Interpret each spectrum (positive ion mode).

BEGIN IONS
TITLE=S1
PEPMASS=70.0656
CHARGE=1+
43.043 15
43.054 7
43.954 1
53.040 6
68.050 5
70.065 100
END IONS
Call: Ion formula probably C4H8N+. Confidence 0.51.
Possible structures for C4H7N [M+H]+ (probability): 1-Pyrroline, C1=NCCC1, p=0.11 | other, p=0.89
Fragment ions: 43.054 C3H7+ | 70.065 precursor

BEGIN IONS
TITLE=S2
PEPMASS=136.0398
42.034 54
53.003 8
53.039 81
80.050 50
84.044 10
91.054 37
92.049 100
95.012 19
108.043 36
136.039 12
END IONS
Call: Ion formula probably C7H6NO2+. The call may need more than this one scan. Confidence 0.64.
Possible structures for C7H7NO3 [M+H-H2O]+ (probability): 1-methyl-4-oxopyridine-3-carboxylic acid, Cn1ccc(=O)c(C(=O)O)c1, p=0.22 | other, p=0.78
Fragment ions: 53.039 C4H5+ | 80.050 C5H6N+ | 92.049 C6H6N+ | 95.012 C5H3O2+ | 108.043 C6H6NO+ | 136.039 precursor

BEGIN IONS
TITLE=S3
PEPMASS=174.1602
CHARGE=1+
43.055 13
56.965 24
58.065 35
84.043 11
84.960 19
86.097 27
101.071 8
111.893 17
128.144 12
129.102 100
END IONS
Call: Likely formula C8H19N3O ([M+H]+, ion C8H20N3O+). Confidence 0.76.
Fragment ions: 43.055 C3H7+ | 58.065 C3H8N+ | 84.043 C4H6NO+ | 86.097 C5H12N+ | 101.071 C4H9N2O+ | 129.102 C6H13N2O+

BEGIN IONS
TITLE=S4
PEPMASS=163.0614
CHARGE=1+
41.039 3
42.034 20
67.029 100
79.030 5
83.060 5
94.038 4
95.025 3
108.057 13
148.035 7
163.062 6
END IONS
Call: Small ions: 67.029 C3H3N2+, 42.034 C2H4N+. Formula candidates: C7H7N4O+, score 0.08. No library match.

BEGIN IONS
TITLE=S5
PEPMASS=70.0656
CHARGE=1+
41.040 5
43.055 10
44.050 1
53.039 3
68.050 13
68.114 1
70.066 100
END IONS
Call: Composition C4H8N+; not identified further.

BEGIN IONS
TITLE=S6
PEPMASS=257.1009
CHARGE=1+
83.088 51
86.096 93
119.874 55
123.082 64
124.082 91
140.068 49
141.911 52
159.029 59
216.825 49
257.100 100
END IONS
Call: Small ions: 86.096 C5H12N+. Possible markers: 86.096 (leucine or isoleucine immonium). Formula: undetermined. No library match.

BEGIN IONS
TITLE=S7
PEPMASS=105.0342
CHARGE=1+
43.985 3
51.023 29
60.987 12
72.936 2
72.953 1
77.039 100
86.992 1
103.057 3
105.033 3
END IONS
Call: Neutral losses: CO to 77.039. Small ions: 77.039 C6H5+, 51.023 C4H3+. Formula: undetermined. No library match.

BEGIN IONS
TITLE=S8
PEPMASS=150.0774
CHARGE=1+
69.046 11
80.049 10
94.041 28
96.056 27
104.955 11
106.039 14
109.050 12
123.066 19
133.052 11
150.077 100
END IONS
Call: Ion formula probably C6H8N5+. Confidence 0.84.
Fragment ions: 94.041 C4H4N3+ | 96.056 C4H6N3+ | 106.039 C5H4N3+ | 123.066 C5H7N4+ | 150.077 precursor

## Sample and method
Organism: Homo sapiens
Mass spectrometer: 6545 Q-TOF LC/MS
Dose: 40 uL injection
Title: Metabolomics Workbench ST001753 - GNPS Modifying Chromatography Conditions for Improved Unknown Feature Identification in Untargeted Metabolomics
Tags: GNPS
